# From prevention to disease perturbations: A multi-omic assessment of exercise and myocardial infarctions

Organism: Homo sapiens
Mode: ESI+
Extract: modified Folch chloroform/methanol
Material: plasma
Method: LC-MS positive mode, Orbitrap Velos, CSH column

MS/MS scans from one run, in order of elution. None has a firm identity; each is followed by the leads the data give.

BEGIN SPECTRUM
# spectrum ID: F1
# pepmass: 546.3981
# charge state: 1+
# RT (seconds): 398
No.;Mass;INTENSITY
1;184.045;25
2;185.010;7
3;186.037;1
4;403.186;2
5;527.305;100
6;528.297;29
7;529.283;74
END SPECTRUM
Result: The ion is C29H56NO8+. This scan alone may not settle the call. Much of the strong signal is not assigned to this ion.

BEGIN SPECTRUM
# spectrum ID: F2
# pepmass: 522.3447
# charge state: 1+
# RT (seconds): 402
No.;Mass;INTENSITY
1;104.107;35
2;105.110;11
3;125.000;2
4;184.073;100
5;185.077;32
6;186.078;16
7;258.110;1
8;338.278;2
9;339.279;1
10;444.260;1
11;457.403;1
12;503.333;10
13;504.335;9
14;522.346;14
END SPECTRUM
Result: Likely the lipid LPC 18:2 (C26H50NO7P, [M+H]+). What was isolated is the M+2 isotope of that ion.

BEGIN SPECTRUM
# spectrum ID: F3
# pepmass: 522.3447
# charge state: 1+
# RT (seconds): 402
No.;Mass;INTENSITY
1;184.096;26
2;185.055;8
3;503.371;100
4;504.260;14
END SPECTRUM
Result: Best ion formula, uncertain: C26H51NO7P+. What was isolated is the M+2 isotope of that ion.

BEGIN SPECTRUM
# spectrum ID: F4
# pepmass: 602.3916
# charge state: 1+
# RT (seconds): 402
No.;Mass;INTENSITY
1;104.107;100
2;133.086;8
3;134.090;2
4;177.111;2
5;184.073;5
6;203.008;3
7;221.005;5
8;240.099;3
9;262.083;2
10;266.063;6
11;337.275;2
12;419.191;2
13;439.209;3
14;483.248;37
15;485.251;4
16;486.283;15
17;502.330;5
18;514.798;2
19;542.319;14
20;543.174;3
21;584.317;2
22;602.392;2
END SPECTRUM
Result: Small ions: 133.086 C6H13O3+, 104.107 C5H14NO+.

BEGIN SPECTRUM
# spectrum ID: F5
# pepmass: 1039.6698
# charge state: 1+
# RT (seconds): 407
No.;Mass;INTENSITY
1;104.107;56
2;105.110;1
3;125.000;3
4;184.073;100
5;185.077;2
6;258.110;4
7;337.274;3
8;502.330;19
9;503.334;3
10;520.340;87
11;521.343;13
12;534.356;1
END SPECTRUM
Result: Best ion formula, uncertain: C52H101N2O14P2+. Likely class: Glycerophospholipids.

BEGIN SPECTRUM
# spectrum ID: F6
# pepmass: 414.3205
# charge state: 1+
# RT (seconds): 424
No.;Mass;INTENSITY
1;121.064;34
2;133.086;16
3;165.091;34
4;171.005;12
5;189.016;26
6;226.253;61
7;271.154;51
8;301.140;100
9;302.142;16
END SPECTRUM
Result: The ion is C23H44NO5+. This scan alone may not settle the call.

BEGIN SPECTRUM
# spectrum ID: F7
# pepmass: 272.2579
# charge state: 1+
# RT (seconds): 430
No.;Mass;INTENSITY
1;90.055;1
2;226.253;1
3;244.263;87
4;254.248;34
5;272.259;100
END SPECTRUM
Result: Losses from the precursor: H2O to 254.248, CO to 244.263. C16H34NO2+; most likely C16H33NO2 as [M+H]+. No structure assigned.

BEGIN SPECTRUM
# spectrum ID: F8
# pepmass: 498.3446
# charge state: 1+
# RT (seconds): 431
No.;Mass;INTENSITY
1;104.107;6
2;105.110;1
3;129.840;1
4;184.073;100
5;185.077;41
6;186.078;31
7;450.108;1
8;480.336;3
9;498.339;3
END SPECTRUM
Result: Best ion formula, uncertain: C24H51NO7P+. What was isolated is the M+2 isotope of that ion.
